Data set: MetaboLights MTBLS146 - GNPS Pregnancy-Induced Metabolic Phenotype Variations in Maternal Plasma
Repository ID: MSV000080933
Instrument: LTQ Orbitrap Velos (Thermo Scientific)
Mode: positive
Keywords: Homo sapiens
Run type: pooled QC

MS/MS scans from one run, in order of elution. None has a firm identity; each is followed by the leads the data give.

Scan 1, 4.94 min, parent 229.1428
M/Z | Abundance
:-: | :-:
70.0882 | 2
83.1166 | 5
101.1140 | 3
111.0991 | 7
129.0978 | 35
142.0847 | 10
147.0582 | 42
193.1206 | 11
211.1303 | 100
Ion formula probably C12H21O4+. A better scan would help confirm this.

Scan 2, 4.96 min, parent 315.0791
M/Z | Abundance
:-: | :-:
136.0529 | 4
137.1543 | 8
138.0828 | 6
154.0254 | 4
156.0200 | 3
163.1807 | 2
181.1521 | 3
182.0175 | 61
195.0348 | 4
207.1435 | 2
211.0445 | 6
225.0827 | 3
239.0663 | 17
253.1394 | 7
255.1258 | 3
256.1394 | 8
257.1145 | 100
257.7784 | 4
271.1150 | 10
Ion formula probably C10H16N2NaO8+. A better scan would help confirm this. Some main peaks are unassigned, so the spectrum may be mixed.

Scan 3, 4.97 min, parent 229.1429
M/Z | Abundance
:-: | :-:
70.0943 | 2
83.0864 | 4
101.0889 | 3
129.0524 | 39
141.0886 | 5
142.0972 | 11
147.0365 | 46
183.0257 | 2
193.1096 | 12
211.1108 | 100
Ion formula probably C12H21O4+. A better scan would help confirm this. Some main peaks are unassigned, so the spectrum may be mixed.

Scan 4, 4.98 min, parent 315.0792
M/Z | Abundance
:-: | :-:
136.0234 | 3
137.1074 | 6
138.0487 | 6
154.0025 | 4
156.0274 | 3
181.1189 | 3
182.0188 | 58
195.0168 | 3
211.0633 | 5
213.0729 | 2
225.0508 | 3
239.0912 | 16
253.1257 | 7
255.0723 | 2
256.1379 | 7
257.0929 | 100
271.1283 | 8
Ion formula probably C10H16N2NaO8+. A better scan would help confirm this. Some main peaks are unassigned, so the spectrum may be mixed.

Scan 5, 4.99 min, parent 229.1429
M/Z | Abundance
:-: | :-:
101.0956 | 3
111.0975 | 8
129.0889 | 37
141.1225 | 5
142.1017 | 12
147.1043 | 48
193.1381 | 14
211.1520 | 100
Ion formula probably C12H21O4+. A better scan would help confirm this. Some main peaks are unassigned, so the spectrum may be mixed.

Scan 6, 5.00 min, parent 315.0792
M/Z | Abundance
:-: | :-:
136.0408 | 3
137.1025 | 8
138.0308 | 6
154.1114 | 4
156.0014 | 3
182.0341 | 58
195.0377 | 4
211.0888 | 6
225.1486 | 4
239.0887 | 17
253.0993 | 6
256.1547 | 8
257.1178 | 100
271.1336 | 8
Ion formula probably C10H16N2NaO8+. A better scan would help confirm this. Some main peaks are unassigned, so the spectrum may be mixed.

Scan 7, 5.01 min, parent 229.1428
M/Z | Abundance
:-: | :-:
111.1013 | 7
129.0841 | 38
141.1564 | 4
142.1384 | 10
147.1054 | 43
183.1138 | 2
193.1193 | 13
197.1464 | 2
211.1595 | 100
Ion formula probably C12H21O4+. A better scan would help confirm this. Some main peaks are unassigned, so the spectrum may be mixed.

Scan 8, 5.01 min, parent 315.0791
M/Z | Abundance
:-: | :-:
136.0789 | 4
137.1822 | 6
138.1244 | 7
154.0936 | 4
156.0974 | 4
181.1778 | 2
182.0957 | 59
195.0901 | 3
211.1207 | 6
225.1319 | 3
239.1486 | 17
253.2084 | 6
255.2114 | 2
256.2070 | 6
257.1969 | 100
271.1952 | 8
Ion formula probably C10H16N2NaO8+. A better scan would help confirm this. Some main peaks are unassigned, so the spectrum may be mixed.

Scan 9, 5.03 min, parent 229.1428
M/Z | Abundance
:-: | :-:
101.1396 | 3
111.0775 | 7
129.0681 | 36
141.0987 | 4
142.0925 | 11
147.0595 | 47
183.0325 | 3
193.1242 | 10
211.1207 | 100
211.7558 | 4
The ion is C12H21O4+. A better scan would help confirm this. Some main peaks are unassigned, so the spectrum may be mixed.

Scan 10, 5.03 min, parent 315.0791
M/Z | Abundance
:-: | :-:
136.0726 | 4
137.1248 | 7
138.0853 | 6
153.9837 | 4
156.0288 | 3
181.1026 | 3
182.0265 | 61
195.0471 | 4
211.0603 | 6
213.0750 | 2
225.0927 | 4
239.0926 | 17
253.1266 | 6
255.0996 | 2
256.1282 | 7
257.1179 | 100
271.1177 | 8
Ion formula probably C10H16N2NaO8+. A better scan would help confirm this. Some main peaks are unassigned, so the spectrum may be mixed.

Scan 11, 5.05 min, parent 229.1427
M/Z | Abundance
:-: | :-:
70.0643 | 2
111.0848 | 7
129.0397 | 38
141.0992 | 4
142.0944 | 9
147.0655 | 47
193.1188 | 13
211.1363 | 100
Ion formula probably C12H21O4+. A better scan would help confirm this. Some main peaks are unassigned, so the spectrum may be mixed.

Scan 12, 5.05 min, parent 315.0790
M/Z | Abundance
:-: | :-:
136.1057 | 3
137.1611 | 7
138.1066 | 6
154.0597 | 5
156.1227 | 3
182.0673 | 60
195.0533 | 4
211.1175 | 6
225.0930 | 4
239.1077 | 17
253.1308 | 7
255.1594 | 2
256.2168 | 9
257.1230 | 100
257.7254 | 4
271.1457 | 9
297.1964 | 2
Ion formula probably C10H16N2NaO8+. A better scan would help confirm this. Some main peaks are unassigned, so the spectrum may be mixed.

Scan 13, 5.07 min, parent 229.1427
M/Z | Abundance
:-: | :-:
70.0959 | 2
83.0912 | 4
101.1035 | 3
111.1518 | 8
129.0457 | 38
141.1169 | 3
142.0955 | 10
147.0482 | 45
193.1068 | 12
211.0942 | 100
Ion formula probably C12H21O4+. A better scan would help confirm this. Some main peaks are unassigned, so the spectrum may be mixed.

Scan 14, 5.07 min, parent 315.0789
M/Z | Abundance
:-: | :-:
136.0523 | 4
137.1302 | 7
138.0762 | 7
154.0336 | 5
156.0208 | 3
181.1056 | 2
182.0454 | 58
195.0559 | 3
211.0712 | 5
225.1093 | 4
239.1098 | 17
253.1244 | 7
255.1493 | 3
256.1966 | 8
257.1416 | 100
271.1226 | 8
Ion formula probably C10H16N2NaO8+. A better scan would help confirm this. Some main peaks are unassigned, so the spectrum may be mixed.

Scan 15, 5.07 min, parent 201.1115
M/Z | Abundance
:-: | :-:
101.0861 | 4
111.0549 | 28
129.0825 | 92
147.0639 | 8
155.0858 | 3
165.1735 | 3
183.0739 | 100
Ion formula probably C10H17O4+. A better scan would help confirm this. Some main peaks are unassigned, so the spectrum may be mixed.

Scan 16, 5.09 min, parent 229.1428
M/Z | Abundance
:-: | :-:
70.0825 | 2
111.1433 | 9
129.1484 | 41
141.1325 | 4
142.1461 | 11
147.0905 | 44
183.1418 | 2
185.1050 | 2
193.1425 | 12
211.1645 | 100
Ion formula probably C12H21O4+. A better scan would help confirm this. Some main peaks are unassigned, so the spectrum may be mixed.
